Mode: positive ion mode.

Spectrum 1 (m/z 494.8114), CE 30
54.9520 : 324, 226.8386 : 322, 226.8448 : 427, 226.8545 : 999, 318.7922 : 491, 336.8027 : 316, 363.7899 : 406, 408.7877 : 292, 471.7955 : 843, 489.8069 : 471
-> Likely inorganic or metal-containing ion. Estimated probability 0.80.

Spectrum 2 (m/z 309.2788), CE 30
59.0493 : 229 C3H7O+, 81.0701 : 121 C6H9+, 95.0857 : 157 C7H11+, 226.8488 : 152, 309.2785 : 999 C20H37O2+ (precursor)
-> Likely formula C20H36O2 ([M+H]+, ion C20H37O2+). Estimated probability 0.73.

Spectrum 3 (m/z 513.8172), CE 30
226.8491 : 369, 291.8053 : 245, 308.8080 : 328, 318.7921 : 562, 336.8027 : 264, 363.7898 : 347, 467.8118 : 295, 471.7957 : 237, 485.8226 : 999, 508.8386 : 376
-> Likely inorganic or metal-containing ion. Estimated probability 0.80.
